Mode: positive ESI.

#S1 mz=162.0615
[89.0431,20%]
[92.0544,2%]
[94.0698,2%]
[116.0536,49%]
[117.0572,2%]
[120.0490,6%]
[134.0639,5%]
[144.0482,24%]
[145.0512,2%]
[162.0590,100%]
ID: C6H12NO2S+; most likely C6H11NO2S as [M+H]+. No structure assigned. (p = 0.85). Elutes at 3.5 min.
Annotated peaks: 89.0431 = C4H9S+; 92.0544 = C3H10NS+; 116.0536 = C5H10NS+; 120.0490 = C4H10NOS+; 134.0639 = C5H12NOS+; 144.0482 = C6H10NOS+; 162.0590 = precursor

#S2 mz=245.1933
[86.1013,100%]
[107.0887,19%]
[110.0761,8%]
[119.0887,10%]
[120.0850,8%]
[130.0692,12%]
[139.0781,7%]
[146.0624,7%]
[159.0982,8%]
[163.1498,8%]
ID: Unassigned. Elutes at 3.7 min.

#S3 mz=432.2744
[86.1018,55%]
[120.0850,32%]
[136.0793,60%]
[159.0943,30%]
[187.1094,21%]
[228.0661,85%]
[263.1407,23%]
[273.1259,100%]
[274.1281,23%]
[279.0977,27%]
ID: No annotation. Elutes at 3.8 min.

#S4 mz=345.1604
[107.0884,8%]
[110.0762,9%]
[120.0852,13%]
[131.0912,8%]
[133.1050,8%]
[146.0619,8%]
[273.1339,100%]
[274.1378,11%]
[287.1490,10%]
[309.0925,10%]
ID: Not annotated. Elutes at 3.9 min.

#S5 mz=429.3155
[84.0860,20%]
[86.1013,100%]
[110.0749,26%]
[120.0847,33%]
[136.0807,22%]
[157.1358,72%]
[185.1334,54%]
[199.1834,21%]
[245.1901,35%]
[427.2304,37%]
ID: No confident match or formula. Elutes at 3.9 min.

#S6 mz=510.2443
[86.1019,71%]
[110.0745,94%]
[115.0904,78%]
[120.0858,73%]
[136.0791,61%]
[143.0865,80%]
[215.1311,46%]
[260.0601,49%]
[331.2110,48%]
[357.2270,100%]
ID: No confident match or formula. Elutes at 4.0 min.

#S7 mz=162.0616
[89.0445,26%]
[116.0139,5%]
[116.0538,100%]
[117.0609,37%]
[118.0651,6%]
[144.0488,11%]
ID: C6H12NO2S+; most likely C6H11NO2S as [M+H]+. No structure assigned. (p = 0.82). Elutes at 4.1 min.
Annotated peaks: 116.0538 = C5H10NS+; 144.0488 = C6H10NOS+

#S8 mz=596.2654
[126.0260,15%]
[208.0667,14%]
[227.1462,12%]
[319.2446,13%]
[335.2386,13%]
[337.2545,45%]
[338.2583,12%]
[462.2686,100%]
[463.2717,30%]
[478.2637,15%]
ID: Tentatively 3-Sulfocholyltaurine, CC(CCC(=O)NCCS(=O)(=O)O)C1CCC2C3C(O)CC4CC(OS(=O)(=O)O)CCC4(C)C3CC(O)C12C or a related isomer (C26H45NO10S2, [M+H]+). Likely class: Steroids and steroid derivatives. (p = 0.52). Elutes at 4.2 min.
Candidates for C26H45NO10S2 [M+H]+, with the chance of each: 3-Sulfocholyltaurine, CC(CCC(=O)NCCS(=O)(=O)O)C1CCC2C3C(O)CC4CC(OS(=O)(=O)O)CCC4(C)C3CC(O)C12C (40%); CC(CCC(=O)NCCS(=O)(=O)O)C1CCC2C3C(OS(=O)(=O)O)CC4CC(O)CCC4(C)C3CC(O)C12C (13%); CC(CCC(=O)NCCS(=O)(=O)O)C1CCC2C3C(OS(=O)(=O)O)C(O)C4CC(O)CCC4(C)C3CCC12C (6%); other (41%)
Annotated peaks: 208.0667 = C7H14NO4S+; 335.2386 = C24H31O+; 337.2545 = C24H33O+

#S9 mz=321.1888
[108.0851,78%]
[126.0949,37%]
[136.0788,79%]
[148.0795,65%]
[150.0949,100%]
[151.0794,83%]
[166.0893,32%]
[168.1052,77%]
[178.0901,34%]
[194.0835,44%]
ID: Formula candidates: C14H29N2O4S+, score 0.18. Elutes at 4.3 min.

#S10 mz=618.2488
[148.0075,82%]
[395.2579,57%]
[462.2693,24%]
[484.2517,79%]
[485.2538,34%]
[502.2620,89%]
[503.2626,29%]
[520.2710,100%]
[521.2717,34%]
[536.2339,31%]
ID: Best ion formula, uncertain: C26H46NNaO10PS+. (p = 0.58). Elutes at 4.3 min.
Candidates for C26H46NO10PS [M+Na]+, with the chance of each: CC(CCC(=O)NCCS(=O)(=O)O)C1CCC2C3C(O)CC4CC(OP(=O)(O)O)CCC4(C)C3CC(O)C12C (15%); other (85%)
Annotated peaks: 148.0075 = C4H6NO3S+

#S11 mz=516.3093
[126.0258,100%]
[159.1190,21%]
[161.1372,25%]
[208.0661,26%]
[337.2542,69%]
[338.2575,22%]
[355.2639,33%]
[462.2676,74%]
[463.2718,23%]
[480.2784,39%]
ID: No annotation. Elutes at 4.3 min.

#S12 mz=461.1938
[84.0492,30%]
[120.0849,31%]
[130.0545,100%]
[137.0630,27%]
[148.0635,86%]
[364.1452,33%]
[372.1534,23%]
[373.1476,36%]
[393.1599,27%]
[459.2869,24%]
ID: No annotation. Elutes at 4.6 min.

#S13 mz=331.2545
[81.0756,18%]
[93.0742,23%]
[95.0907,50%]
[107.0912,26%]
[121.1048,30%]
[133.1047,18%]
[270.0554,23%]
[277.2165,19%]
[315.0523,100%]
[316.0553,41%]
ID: No annotation. Elutes at 4.8 min.

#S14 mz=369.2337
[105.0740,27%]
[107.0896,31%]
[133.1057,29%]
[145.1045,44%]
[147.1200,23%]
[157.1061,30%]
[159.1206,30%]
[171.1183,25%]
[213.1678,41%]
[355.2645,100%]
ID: Unknown. Elutes at 4.8 min.

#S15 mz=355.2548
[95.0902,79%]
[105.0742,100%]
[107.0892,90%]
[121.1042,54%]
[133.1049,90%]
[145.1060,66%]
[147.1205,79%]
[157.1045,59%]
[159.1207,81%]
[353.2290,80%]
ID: Not annotated. Elutes at 4.9 min.

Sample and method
Organism: Mus musculus
Acquired on: impact
Preparation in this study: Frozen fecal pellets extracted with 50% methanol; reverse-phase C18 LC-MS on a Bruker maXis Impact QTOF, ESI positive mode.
Time: day 28 post-infection
Infection phase: post
Method: LC-MS C18 positive ESI, maXis Impact
Treatment: uninfected control
Health: healthy
Extract: 50% methanol
Material: feces
Latitude and longitude as deposited: 32.84 N, 117.26 W
